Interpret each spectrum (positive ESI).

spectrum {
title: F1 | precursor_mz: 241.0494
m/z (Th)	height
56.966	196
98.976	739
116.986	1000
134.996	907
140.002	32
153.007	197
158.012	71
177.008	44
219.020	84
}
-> Likely calcium adduct ion: CaC8H13N2O4+. CE 27.5.

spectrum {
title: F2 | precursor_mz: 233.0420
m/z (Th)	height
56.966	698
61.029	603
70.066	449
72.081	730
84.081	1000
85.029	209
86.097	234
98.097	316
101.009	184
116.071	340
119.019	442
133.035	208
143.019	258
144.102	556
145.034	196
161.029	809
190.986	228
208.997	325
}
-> Fragments with one fitting formula: 116.071 C5H10NO2+, 85.029 C4H5O2+, 84.081 C5H10N+, 70.066 C4H8N+. Often a marker: 84.081 (lysine or pipecolate immonium), 70.066 (proline immonium); isomers are possible. CE 27.5.

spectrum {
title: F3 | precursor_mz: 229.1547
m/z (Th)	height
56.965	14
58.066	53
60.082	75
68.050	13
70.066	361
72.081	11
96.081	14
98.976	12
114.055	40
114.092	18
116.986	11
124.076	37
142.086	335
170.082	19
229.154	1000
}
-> [M]+ of C11H21N2O3; best candidate, uncertain: Tmap, CC(C(=O)N1CCCC1C(=O)[O-])[N+](C)(C)C. CE 27.5.
Possible structures for C11H20N2O3 [M]+ (probability): 0.70 Tmap, CC(C(=O)N1CCCC1C(=O)[O-])[N+](C)(C)C; 0.30 not listed
Peak formulas, by exact mass: 229.154: C11H21N2O3+ precursor; 170.082: C8H12NO3+ (C3H9N lost); 142.086: C7H12NO2+ (C4H9NO lost); 124.076: C7H10NO+; 114.092: C6H12NO+; 114.055: C5H8NO2+; 70.066: C4H8N+; 60.082: C3H10N+; 58.066: C3H8N+

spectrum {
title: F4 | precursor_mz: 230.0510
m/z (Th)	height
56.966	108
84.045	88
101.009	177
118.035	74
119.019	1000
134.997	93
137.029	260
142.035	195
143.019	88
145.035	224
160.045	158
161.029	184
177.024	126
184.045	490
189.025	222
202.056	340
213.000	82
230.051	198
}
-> Losses from the precursor: CO to 202.056, CH2O2 to 184.045, C5H7NO3 to 101.009. CE 27.5.

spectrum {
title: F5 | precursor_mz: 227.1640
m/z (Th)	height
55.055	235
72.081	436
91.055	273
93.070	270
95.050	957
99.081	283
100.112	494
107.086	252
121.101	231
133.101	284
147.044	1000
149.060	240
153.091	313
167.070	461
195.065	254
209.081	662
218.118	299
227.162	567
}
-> Fragments with one fitting formula: 121.101 C9H13+, 107.086 C8H11+, 99.081 C6H11O+, 95.050 C6H7O+, 93.070 C7H9+. CE 27.5.

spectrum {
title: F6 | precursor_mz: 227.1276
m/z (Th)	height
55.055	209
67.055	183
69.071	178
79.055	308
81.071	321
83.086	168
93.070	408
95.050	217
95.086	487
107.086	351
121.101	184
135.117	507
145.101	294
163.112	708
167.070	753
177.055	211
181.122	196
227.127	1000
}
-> C12H19O4+; most likely C12H18O4 as [M+H]+. No structure assigned. CE 27.5.
Peak formulas, by exact mass: 227.127: C12H19O4+ precursor; 181.122: C11H17O2+ (CH2O2 lost); 167.070: C9H11O3+ (C3H8O lost); 163.112: C11H15O+ (CH2O2 + H2O lost); 145.101: C11H13+ (CH6O4 lost); 135.117: C10H15+ (C2H4O4 lost); 121.101: C9H13+; 107.086: C8H11+; 95.086: C7H11+; 95.050: C6H7O+; 93.070: C7H9+; 83.086: C6H11+; 81.071: C6H9+; 79.055: C6H7+; 69.071: C5H9+; 67.055: C5H7+; 55.055: C4H7+

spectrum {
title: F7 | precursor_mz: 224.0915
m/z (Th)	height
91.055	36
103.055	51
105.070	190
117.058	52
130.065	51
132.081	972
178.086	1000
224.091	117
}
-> [M+H]+ of C11H13NO4; best candidate, uncertain: 2-(carboxymethylamino)-3-phenylpropanoic acid, O=C(O)CNC(Cc1ccccc1)C(=O)O. CE 27.5.
Possible structures for C11H13NO4 [M+H]+ (probability): 0.51 2-(carboxymethylamino)-3-phenylpropanoic acid, O=C(O)CNC(Cc1ccccc1)C(=O)O; 0.49 not listed
Peak formulas, by exact mass: 224.091: C11H14NO4+ precursor; 178.086: C10H12NO2+ (CH2O2 lost); 132.081: C9H10N+ (C2H4O4 lost); 130.065: C9H8N+ (C2H6O4 lost); 105.070: C8H9+; 103.055: C8H7+

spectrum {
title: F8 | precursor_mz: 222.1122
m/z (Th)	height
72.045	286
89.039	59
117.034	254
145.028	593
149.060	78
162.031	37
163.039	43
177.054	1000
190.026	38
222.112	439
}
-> Likely 3-(4-hydroxy-3-methoxyphenyl)-N,N-dimethylprop-2-enamide, COc1cc(C=CC(=O)N(C)C)ccc1O (C12H15NO3, [M+H]+). CE 27.5.
Possible structures for C12H15NO3 [M+H]+ (probability): 0.71 3-(4-hydroxy-3-methoxyphenyl)-N,N-dimethylprop-2-enamide, COc1cc(C=CC(=O)N(C)C)ccc1O; 0.03 N-ethyl-3-(4-hydroxy-3-methoxyphenyl)prop-2-enamide, CCNC(=O)C=Cc1ccc(O)c(OC)c1; 0.26 not listed
Peak formulas, by exact mass: 222.112: C12H16NO3+ precursor; 177.054: C10H9O3+ feruloyl acylium; 163.039: C9H7O3+ caffeoyl acylium; 149.060: C9H9O2+ (piece *C=Cc1ccc(O)c(OC)c1); 145.028: C9H5O2+ (C3H11NO lost); 117.034: C8H5O+; 89.039: C7H5+; 72.045: C3H6NO+

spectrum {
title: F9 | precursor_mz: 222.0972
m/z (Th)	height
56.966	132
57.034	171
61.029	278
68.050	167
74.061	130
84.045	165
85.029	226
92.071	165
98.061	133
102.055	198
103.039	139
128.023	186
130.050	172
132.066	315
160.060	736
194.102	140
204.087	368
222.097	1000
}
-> C8H16NO6+; most likely C8H15NO6 as [M+H]+. No structure assigned. CE 27.5.
Possible structures for C8H15NO6 [M+H]+ (probability): 0.12 CC(=O)OCC(NCC(O)CO)C(=O)O; 0.06 CC(=O)OCC(NC(C)C(O)O)C(=O)O; 0.06 2-(2,3-dihydroxypropylamino)pentanedioic acid, O=C(O)CCC(NCC(O)CO)C(=O)O; 0.05 CC(NC(CCC(=O)O)C(=O)O)C(O)O (in silico); 0.71 not listed
Peak formulas, by exact mass: 222.097: C8H16NO6+ precursor; 204.087: C8H14NO5+ (H2O lost); 194.102: C7H16NO5+ (CO lost); 160.060: C6H10NO4+ (C2H6O2 lost); 132.066: C5H10NO3+ (C3H6O3 lost); 130.050: C5H8NO3+ (C3H8O3 lost); 103.039: C4H7O3+; 102.055: C4H8NO2+; 98.061: C5H8NO+; 92.071: C3H10NO2+; 85.029: C4H5O2+; 84.045: C4H6NO+; 74.061: C3H8NO+; 68.050: C4H6N+; 61.029: C2H5O2+; 57.034: C3H5O+

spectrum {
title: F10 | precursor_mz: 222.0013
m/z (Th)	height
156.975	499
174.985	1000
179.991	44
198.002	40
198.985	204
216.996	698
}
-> Reads as inorganic or metal-containing ion. CE 27.5.

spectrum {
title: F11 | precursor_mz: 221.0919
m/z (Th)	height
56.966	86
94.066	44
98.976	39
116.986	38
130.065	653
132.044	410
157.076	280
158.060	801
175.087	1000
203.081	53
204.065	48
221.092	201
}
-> [M+H]+ of C11H12N2O3; best candidate, uncertain: Oxindolylalanine, NC(CC1C(=O)Nc2ccccc21)C(=O)O. CE 27.5.
Possible structures for C11H12N2O3 [M+H]+ (probability): 0.63 Oxindolylalanine, NC(CC1C(=O)Nc2ccccc21)C(=O)O; 0.04 O=C(O)C1CC2c3ccccc3NOC2N1; 0.04 2-(3-amino-2-oxo-3,4-dihydro-1H-quinolin-4-yl)acetic acid, NC1C(=O)Nc2ccccc2C1CC(=O)O; 0.03 O=C(O)C1CC2(O)c3ccccc3NC2N1; 0.26 not listed
Peak formulas, by exact mass: 221.092: C11H13N2O3+ precursor; 204.065: C11H10NO3+ (NH3 lost); 203.081: C11H11N2O2+ (H2O lost); 175.087: C10H11N2O+ (CH2O2 lost); 158.060: C10H8NO+ (CH5NO2 lost); 157.076: C10H9N2+ (CH2O2 + H2O lost); 132.044: C8H6NO+ (C3H7NO2 lost); 130.065: C9H8N+ (C2H5NO3 lost); 94.066: C6H8N+

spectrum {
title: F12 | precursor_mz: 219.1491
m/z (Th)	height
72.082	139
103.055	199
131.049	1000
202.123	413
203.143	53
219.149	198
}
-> [M+H]+ of C13H18N2O; best candidate, uncertain: Cinnamoyl putrescin, NCCCCNC(=O)C=Cc1ccccc1. CE 27.5.
Possible structures for C13H18N2O [M+H]+ (probability): 0.67 Cinnamoyl putrescin, NCCCCNC(=O)C=Cc1ccccc1; 0.33 not listed
Peak formulas, by exact mass: 219.149: C13H19N2O+ precursor; 202.123: C13H16NO+ (NH3 lost); 131.049: C9H7O+ (C4H12N2 lost); 103.055: C8H7+; 72.082: C4H10N+

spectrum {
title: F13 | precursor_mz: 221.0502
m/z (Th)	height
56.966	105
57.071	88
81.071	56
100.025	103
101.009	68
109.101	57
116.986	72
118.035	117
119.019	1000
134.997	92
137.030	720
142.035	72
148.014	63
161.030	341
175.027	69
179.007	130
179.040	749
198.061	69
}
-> Losses from the precursor: C2H2O to 179.040, C2H4O2 to 161.030. Fragments with one fitting formula: 81.071 C6H9+. CE 27.5.

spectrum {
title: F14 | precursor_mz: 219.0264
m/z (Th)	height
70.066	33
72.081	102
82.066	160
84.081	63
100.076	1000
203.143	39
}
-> Not annotated. CE 27.5.

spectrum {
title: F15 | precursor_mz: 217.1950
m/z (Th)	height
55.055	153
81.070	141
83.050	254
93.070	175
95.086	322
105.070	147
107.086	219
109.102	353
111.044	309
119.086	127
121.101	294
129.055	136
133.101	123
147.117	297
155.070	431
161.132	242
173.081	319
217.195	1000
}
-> Ion formula probably C16H25+. CE 27.5.
Peak formulas, by exact mass: 217.195: C16H25+ precursor; 161.132: C12H17+ (C4H8 lost); 147.117: C11H15+ (C5H10 lost); 133.101: C10H13+ (C6H12 lost); 121.101: C9H13+ (C7H12 lost); 119.086: C9H11+ (C7H14 lost); 109.102: C8H13+; 107.086: C8H11+; 105.070: C8H9+; 95.086: C7H11+; 93.070: C7H9+; 81.070: C6H9+; 55.055: C4H7+

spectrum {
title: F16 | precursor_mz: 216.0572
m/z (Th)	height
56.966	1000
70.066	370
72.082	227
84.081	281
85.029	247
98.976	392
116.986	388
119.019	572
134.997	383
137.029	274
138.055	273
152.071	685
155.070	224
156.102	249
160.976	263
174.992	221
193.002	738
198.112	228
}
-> Fragments with one fitting formula: 155.070 C8H11O3+, 152.071 C8H10NO2+, 138.055 C7H8NO2+. CE 27.5.

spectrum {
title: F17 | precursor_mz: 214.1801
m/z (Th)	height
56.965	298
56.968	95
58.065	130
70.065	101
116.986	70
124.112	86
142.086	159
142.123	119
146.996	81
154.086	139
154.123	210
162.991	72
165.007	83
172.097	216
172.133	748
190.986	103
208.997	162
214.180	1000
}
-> C12H24NO2+; most likely C12H23NO2 as [M+H]+. No structure assigned. CE 27.5.
Peak formulas, by exact mass: 214.180: C12H24NO2+ precursor; 172.133: C9H18NO2+ (C3H6 lost); 154.123: C9H16NO+ (C3H8O lost); 142.123: C8H16NO+ (C4H8O lost); 142.086: C7H12NO2+ (C5H12 lost); 124.112: C8H14N+ (C4H10O2 lost); 70.065: C4H8N+; 58.065: C3H8N+

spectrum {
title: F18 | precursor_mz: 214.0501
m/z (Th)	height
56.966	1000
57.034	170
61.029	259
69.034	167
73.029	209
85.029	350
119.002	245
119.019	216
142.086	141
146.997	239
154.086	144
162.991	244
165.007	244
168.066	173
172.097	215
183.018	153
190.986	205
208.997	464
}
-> Fragments with one fitting formula: 73.029 C3H5O2+. CE 27.5.

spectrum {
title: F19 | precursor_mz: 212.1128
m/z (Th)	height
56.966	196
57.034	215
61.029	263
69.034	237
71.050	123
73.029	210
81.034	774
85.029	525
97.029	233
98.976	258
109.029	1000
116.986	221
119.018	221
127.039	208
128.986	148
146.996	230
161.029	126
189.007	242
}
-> Likely Quebrachitol, COC1C(O)C(O)C(O)C(O)C1O or a close isomer (C7H14O6, [M+NH4]+). CE 27.5.
Possible structures for C7H14O6 [M+NH4]+ (probability): 0.40 Quebrachitol, COC1C(O)C(O)C(O)C(O)C1O; 0.60 not listed
Peak formulas, by exact mass: 127.039: C6H7O3+ (CH11NO3 lost); 109.029: C6H5O2+; 97.029: C5H5O2+; 85.029: C4H5O2+; 81.034: C5H5O+; 73.029: C3H5O2+; 71.050: C4H7O+; 69.034: C4H5O+; 61.029: C2H5O2+; 57.034: C3H5O+

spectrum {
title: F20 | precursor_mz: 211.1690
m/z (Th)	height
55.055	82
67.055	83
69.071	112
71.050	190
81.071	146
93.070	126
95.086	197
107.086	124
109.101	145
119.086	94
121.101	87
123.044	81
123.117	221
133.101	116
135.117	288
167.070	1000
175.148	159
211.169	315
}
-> C13H23O2+; most likely C13H22O2 as [M+H]+. No structure assigned. CE 27.5.
Peak formulas, by exact mass: 211.169: C13H23O2+ precursor; 175.148: C13H19+ (2 H2O lost); 135.117: C10H15+ (C3H8O2 lost); 133.101: C10H13+ (C3H10O2 lost); 123.117: C9H15+ (C4H8O2 lost); 121.101: C9H13+ (C4H10O2 lost); 109.101: C8H13+; 107.086: C8H11+; 95.086: C7H11+; 93.070: C7H9+; 81.071: C6H9+; 71.050: C4H7O+; 69.071: C5H9+; 67.055: C5H7+; 55.055: C4H7+

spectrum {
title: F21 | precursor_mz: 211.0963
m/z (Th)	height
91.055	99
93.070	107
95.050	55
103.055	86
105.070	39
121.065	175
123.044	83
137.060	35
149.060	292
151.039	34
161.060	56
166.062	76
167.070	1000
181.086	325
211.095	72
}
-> Ion formula probably C11H15O4+. This spectrum alone may not be enough to confirm it. CE 27.5.
Peak formulas, by exact mass: 211.095: C11H15O4+ precursor; 181.086: C10H13O3+ (CH2O lost); 167.070: C9H11O3+ (C2H4O lost); 161.060: C10H9O2+ (CH6O2 lost); 149.060: C9H9O2+ (C2H6O2 lost); 123.044: C7H7O2+ (C4H8O2 lost); 121.065: C8H9O+ (C3H6O3 lost); 103.055: C8H7+; 95.050: C6H7O+; 93.070: C7H9+; 91.055: C7H7+

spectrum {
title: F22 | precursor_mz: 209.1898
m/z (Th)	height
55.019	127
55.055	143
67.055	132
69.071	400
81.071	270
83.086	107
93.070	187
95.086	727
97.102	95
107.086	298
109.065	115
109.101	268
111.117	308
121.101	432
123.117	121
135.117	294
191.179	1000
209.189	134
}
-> Ion formula probably C14H25O+. This spectrum alone may not be enough to confirm it. CE 27.5.
Peak formulas, by exact mass: 209.189: C14H25O+ precursor; 191.179: C14H23+ (H2O lost); 135.117: C10H15+ (C4H10O lost); 123.117: C9H15+ (C5H10O lost); 121.101: C9H13+ (C5H12O lost); 111.117: C8H15+ (C6H10O lost); 109.101: C8H13+; 109.065: C7H9O+; 107.086: C8H11+; 97.102: C7H13+; 95.086: C7H11+; 93.070: C7H9+; 83.086: C6H11+; 81.071: C6H9+; 69.071: C5H9+; 67.055: C5H7+; 55.055: C4H7+; 55.019: C3H3O+

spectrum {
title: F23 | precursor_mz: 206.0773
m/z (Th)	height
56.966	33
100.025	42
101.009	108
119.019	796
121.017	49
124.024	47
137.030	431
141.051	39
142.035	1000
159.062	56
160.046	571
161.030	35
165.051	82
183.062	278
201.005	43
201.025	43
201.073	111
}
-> Likely magnesium adduct ion: MgC8H12N3O2+. CE 27.5.

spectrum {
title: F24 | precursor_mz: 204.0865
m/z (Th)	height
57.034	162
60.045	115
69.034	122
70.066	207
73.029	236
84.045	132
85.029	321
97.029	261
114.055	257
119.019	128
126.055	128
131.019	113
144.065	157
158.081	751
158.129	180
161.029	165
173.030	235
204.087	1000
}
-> C8H14NO5+; most likely C8H13NO5 as [M+H]+. No structure assigned. CE 27.5.
Peak formulas, by exact mass: 204.087: C8H14NO5+ precursor; 158.081: C7H12NO3+ (CH2O2 lost); 144.065: C6H10NO3+ (C2H4O2 lost); 126.055: C6H8NO2+ (C2H6O3 lost); 114.055: C5H8NO2+ (C3H6O3 lost); 97.029: C5H5O2+; 85.029: C4H5O2+; 84.045: C4H6NO+; 73.029: C3H5O2+; 70.066: C4H8N+; 69.034: C4H5O+; 60.045: C2H6NO+; 57.034: C3H5O+

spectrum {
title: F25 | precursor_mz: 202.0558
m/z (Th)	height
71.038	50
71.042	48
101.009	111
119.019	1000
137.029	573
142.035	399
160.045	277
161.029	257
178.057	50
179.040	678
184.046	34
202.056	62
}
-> Losses from the precursor: C2H2O to 160.045, C2H4O2 to 142.035. CE 27.5.

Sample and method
Study organism: Ormosia hosiei
MS platform: Q Exactive
Dataset: Reference metabolome of Ormosia hosiei, several tissues, redundant spectra removed
